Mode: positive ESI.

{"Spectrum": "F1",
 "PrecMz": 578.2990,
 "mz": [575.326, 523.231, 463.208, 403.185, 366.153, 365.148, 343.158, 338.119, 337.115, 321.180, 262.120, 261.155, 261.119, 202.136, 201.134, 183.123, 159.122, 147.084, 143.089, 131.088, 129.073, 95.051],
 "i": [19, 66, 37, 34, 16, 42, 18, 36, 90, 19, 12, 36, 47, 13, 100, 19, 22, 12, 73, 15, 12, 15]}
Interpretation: Low-mass fragments fit 95.051 C6H7O+. Tentative formulas, best first: C27H48NO10S+ (score 0.10, explains 85%). Retention time: 302 s.

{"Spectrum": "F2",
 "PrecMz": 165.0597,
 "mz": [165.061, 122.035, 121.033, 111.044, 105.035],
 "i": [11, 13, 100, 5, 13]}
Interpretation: Tentative formulas, best first: C6H13O3S+ (score 0.14, explains 75%). Retention time: 307 s.

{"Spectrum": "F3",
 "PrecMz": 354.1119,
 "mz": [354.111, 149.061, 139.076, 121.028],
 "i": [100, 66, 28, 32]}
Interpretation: Likely metal adduct ion. This scan alone may not settle the call. Retention time: 314 s.

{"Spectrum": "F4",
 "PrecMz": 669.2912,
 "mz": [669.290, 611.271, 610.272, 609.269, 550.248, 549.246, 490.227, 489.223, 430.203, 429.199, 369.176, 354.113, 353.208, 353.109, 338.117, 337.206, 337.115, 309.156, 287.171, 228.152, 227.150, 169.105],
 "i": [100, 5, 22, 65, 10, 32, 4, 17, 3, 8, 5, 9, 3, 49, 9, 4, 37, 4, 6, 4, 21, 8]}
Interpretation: Mass differences fit C2H4O2 to 609.269, C6H12O6 to 489.223. Retention time: 316 s.

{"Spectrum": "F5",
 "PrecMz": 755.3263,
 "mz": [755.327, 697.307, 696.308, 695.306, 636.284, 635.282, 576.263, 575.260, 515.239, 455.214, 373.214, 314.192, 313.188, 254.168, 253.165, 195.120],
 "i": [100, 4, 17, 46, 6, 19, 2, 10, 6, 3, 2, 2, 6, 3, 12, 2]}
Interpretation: Mass differences fit C2H4O2 to 695.306, C6H12O6 to 575.260. Retention time: 329 s.

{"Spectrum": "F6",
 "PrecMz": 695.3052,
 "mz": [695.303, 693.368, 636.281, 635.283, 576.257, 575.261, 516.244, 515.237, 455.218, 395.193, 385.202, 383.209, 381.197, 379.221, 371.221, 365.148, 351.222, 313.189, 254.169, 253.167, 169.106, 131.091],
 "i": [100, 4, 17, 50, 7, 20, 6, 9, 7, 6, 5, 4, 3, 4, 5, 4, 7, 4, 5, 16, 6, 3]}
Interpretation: Mass differences fit C2H4O2 to 635.283, C6H12O6 to 515.237. Retention time: 330 s.

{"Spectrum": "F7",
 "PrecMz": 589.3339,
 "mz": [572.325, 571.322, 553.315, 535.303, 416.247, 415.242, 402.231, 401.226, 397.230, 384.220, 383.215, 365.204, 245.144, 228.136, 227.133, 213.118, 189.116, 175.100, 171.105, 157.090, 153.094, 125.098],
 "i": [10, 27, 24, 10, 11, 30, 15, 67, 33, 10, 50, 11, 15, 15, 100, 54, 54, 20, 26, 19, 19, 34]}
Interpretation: Mass differences fit H2O to 571.322, 2 H2O to 553.315, 3 H2O to 535.303. Tentative formulas, best first: C38H42FN4O+ (score 0.10, explains 100%). Retention time: 337 s.

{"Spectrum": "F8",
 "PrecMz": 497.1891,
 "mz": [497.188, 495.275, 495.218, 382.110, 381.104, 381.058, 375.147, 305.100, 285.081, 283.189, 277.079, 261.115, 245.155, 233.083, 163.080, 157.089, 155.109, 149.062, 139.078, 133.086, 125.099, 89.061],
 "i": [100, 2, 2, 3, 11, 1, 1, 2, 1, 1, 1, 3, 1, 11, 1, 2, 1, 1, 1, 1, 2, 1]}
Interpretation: Low-mass fragments fit 155.109 C9H15O2+, 89.061 C4H9O2+. Retention time: 337 s.

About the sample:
Organism: Homo sapiens
MS platform: maXis
Preparation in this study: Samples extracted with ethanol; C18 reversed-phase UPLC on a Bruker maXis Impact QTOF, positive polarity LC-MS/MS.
Run details: method: C18 RP-UPLC maXis Impact positive mode; material: skin swab; clinical group: healthy late preterm infant
Accession: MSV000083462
